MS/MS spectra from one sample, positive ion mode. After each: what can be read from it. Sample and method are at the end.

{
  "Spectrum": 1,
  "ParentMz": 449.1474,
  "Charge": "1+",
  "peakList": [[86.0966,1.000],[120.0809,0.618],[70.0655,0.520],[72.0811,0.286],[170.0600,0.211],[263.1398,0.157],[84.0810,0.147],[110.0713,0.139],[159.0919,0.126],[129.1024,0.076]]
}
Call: Tentative formulas, best first: C21H26N2O7P+ (87% of fragment height). If right, neutral C21H25N2O7P, [M+H]+. Assuming C21H26N2O7P+: fragment formulas: 170.0600 C11H8NO+, 159.0919 C10H11N2+, 129.1024 C6H13N2O+, 120.0809 C8H10N+, 86.0966 C5H12N+, 84.0810 C5H10N+, 72.0811 C4H10N+, 70.0655 C4H8N+. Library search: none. tR 214 s.

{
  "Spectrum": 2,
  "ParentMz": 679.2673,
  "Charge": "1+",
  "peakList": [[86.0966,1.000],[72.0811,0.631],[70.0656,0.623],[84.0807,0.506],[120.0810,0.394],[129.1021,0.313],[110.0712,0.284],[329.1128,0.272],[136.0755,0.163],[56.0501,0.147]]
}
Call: Tentative formulas, best first: C27H43N4O16+ (96% of fragment height). If right, neutral C27H42N4O16, [M+H]+. Assuming C27H43N4O16+: peaks explained: 329.1128 C17H17N2O5+, 136.0755 C8H10NO+, 129.1021 C6H13N2O+, 120.0810 C8H10N+, 110.0712 C5H8N3+, 86.0966 C5H12N+, 84.0807 C5H10N+, 72.0811 C4H10N+, 70.0656 C4H8N+, 56.0501 C3H6N+. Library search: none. tR 307 s.

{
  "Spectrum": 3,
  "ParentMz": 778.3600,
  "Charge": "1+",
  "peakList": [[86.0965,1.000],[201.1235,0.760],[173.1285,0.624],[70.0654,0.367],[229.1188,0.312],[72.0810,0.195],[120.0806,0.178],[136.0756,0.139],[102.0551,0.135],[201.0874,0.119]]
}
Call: Fragments with one fitting formula: 173.1285 C8H17N2O2+, 136.0756 C8H10NO+, 120.0806 C8H10N+, 102.0551 C4H8NO2+, 86.0965 C5H12N+, 72.0810 C4H10N+, 70.0654 C4H8N+. Commonly read as 120.0806 (phenylalanine immonium), 86.0965 (leucine or isoleucine immonium), 70.0654 (proline immonium), though other structures fit. Formula: undetermined. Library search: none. tR 190 s.

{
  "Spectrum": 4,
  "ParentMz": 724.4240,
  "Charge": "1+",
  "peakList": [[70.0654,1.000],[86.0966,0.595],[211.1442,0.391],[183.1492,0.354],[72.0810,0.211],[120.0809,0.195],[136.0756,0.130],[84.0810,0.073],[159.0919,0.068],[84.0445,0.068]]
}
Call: Fragments with one fitting formula: 159.0919 C10H11N2+, 136.0756 C8H10NO+, 120.0809 C8H10N+, 86.0966 C5H12N+, 84.0810 C5H10N+, 84.0445 C4H6NO+, 72.0810 C4H10N+, 70.0654 C4H8N+. Commonly read as 120.0809 (phenylalanine immonium), 86.0966 (leucine or isoleucine immonium), 70.0654 (proline immonium), though other structures fit. Formula: undetermined. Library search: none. tR 192 s.

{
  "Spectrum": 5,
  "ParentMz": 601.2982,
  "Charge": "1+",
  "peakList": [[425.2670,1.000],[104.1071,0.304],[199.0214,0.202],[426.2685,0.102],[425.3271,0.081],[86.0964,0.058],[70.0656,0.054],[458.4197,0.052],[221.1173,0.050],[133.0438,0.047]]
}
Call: Losses from the precursor: C6H8O6 to 425.2670. Fragments with one fitting formula: 104.1071 C5H14NO+, 86.0964 C5H12N+, 70.0656 C4H8N+. Commonly read as 104.1071 (choline), though other structures fit. Formula: undetermined. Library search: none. tR 387 s.

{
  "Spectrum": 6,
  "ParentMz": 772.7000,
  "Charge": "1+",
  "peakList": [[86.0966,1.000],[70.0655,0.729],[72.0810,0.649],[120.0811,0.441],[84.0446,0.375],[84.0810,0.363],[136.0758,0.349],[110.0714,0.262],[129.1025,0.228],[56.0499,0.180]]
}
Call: Fragments with one fitting formula: 136.0758 C8H10NO+, 129.1025 C6H13N2O+, 120.0811 C8H10N+, 110.0714 C5H8N3+, 86.0966 C5H12N+, 84.0810 C5H10N+, 84.0446 C4H6NO+, 72.0810 C4H10N+, 70.0655 C4H8N+, 56.0499 C3H6N+. Commonly read as 136.0758 (tyrosine immonium), 120.0811 (phenylalanine immonium), 110.0714 (histidine immonium), though other structures fit. Formula: undetermined. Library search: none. tR 321 s.

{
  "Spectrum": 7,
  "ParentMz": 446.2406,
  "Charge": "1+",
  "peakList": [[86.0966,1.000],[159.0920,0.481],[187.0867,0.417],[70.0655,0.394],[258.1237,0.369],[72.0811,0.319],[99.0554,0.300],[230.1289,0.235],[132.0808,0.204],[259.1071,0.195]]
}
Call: Ion formula probably C22H32N5O5+. (p = 0.62). tR 174 s.
Peaks:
- 259.1071 C14H15N2O3+ (loss of C8H17N3O2)
- 258.1237 C14H16N3O2+ (loss of C8H16N2O3)
- 230.1289 C13H16N3O+
- 187.0867 C11H11N2O+
- 159.0920 C10H11N2+
- 132.0808 C9H10N+
- 99.0554 C4H7N2O+
- 86.0966 C5H12N+
- 72.0811 C4H10N+
- 70.0655 C4H8N+

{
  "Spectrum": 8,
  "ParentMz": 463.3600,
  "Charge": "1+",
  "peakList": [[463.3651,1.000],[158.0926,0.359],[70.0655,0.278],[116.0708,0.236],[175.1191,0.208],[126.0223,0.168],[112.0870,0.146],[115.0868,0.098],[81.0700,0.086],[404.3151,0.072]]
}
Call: Fragments with one fitting formula: 158.0926 C6H12N3O2+, 116.0708 C5H10NO2+, 115.0868 C5H11N2O+, 112.0870 C5H10N3+, 81.0700 C6H9+, 70.0655 C4H8N+. Commonly read as 70.0655 (proline immonium), though other structures fit. Formula: undetermined. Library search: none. tR 359 s.

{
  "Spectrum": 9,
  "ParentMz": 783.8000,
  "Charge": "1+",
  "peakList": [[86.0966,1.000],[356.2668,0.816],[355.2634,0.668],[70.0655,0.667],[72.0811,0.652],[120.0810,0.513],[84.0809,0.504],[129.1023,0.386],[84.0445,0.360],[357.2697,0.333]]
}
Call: Fragments with one fitting formula: 129.1023 C6H13N2O+, 120.0810 C8H10N+, 86.0966 C5H12N+, 84.0809 C5H10N+, 84.0445 C4H6NO+, 72.0811 C4H10N+, 70.0655 C4H8N+. Commonly read as 120.0810 (phenylalanine immonium), 86.0966 (leucine or isoleucine immonium), 84.0809 (lysine or pipecolate immonium), though other structures fit. Formula: undetermined. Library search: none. tR 294 s.

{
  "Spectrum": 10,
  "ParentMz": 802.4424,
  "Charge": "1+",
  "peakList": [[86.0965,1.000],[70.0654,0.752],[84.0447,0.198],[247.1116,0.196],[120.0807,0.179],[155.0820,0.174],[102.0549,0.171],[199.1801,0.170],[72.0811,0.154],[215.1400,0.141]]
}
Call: Fragments with one fitting formula: 155.0820 C7H11N2O2+, 120.0807 C8H10N+, 102.0549 C4H8NO2+, 86.0965 C5H12N+, 84.0447 C4H6NO+, 72.0811 C4H10N+, 70.0654 C4H8N+. Commonly read as 120.0807 (phenylalanine immonium), 86.0965 (leucine or isoleucine immonium), 84.0447 (glutamate or glutamine fragment), though other structures fit. Formula: undetermined. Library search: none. tR 212 s.

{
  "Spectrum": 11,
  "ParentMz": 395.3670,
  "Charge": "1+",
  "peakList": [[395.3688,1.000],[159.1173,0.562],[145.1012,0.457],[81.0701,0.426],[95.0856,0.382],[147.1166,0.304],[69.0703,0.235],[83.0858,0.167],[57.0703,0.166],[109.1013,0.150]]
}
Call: Ion C29H47+, likely [M+H-2H2O]+ of C29H50O2; structure open. Likely class: Steroids and steroid derivatives. (p = 0.83). tR 539 s.
Peaks:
- 395.3688 precursor
- 159.1173 C12H15+
- 147.1166 C11H15+
- 145.1012 C11H13+
- 109.1013 C8H13+
- 95.0856 C7H11+
- 83.0858 C6H11+
- 81.0701 C6H9+
- 69.0703 C5H9+
- 57.0703 C4H9+

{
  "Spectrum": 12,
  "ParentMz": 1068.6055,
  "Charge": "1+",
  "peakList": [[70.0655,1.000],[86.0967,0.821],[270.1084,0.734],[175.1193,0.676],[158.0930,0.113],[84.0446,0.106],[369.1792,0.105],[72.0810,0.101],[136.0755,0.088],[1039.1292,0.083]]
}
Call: Fragments with one fitting formula: 136.0755 C8H10NO+, 86.0967 C5H12N+, 84.0446 C4H6NO+, 72.0810 C4H10N+, 70.0655 C4H8N+. Commonly read as 86.0967 (leucine or isoleucine immonium), 70.0655 (proline immonium), though other structures fit. Formula: undetermined. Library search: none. tR 186 s.

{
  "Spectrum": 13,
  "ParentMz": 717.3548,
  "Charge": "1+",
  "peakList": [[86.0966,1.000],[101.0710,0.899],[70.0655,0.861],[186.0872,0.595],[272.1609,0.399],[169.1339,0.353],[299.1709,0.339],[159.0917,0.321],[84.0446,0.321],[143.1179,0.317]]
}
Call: Fragments with one fitting formula: 169.1339 C9H17N2O+, 159.0917 C10H11N2+, 143.1179 C7H15N2O+, 101.0710 C4H9N2O+, 86.0966 C5H12N+, 84.0446 C4H6NO+, 70.0655 C4H8N+. Commonly read as 159.0917 (tryptophan immonium), 86.0966 (leucine or isoleucine immonium), 84.0446 (glutamate or glutamine fragment), though other structures fit. Tentative formulas, best first: C32H53N4O14+ (100% of fragment height). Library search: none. tR 196 s.

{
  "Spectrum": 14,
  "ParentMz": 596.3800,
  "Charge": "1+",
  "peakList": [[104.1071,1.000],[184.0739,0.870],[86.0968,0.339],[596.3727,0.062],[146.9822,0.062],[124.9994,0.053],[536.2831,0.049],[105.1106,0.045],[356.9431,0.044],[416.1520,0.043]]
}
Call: Fragments with one fitting formula: 104.1071 C5H14NO+, 86.0968 C5H12N+. Commonly read as 104.1071 (choline), though other structures fit. Formula: undetermined. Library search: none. tR 387 s.

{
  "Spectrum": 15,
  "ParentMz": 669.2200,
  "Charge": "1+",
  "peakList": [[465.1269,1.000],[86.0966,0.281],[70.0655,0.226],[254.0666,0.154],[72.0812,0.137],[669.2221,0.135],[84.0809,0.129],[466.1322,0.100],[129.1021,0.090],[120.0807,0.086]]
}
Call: Fragments with one fitting formula: 129.1021 C6H13N2O+, 120.0807 C8H10N+, 86.0966 C5H12N+, 84.0809 C5H10N+, 72.0812 C4H10N+, 70.0655 C4H8N+. Commonly read as 86.0966 (leucine or isoleucine immonium), 70.0655 (proline immonium), though other structures fit. Formula: undetermined. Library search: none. tR 295 s.

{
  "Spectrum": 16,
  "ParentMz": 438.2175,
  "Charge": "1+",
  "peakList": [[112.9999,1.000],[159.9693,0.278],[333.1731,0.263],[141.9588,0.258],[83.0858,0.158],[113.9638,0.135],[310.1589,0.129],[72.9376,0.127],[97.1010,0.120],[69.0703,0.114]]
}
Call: Fragments with one fitting formula: 97.1010 C7H13+, 83.0858 C6H11+, 69.0703 C5H9+. Formula: undetermined. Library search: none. tR 489 s.

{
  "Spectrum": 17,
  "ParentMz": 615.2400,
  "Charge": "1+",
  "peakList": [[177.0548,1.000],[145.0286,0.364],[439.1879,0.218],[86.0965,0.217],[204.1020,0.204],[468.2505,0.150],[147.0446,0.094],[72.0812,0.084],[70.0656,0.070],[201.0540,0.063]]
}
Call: Fragments with one fitting formula: 86.0965 C5H12N+, 72.0812 C4H10N+, 70.0656 C4H8N+. Commonly read as 86.0965 (leucine or isoleucine immonium), though other structures fit. Tentative formulas, best first: C27H39N2O14+ (75% of fragment height). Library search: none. tR 258 s.

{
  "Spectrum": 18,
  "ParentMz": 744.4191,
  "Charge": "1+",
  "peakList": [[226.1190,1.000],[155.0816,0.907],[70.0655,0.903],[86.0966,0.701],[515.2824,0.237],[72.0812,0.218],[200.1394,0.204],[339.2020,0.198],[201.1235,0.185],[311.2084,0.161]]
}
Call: Fragments with one fitting formula: 155.0816 C7H11N2O2+, 86.0966 C5H12N+, 72.0812 C4H10N+, 70.0655 C4H8N+. Commonly read as 86.0966 (leucine or isoleucine immonium), 70.0655 (proline immonium), though other structures fit. Formula: undetermined. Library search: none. tR 172 s.

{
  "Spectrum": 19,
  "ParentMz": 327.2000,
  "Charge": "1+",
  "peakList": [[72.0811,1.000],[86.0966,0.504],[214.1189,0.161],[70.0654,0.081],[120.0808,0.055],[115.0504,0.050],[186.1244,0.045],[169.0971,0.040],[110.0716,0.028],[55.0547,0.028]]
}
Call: Fragments with one fitting formula: 120.0808 C8H10N+, 115.0504 C4H7N2O2+, 86.0966 C5H12N+, 72.0811 C4H10N+, 70.0654 C4H8N+. Commonly read as 86.0966 (leucine or isoleucine immonium), though other structures fit. Tentative formulas, best first: C13H28N4NaO4+ (100% of fragment height). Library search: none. tR 181 s.

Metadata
Source: Mus musculus
Mass spectrometer: Q Exactive
Study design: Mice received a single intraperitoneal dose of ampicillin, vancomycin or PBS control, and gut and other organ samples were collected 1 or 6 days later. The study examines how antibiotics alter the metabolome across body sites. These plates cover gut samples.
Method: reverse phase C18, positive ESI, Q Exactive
Extract: methanol-water (1:1)
Data set: ABX 3D Mouse Plates 1-16
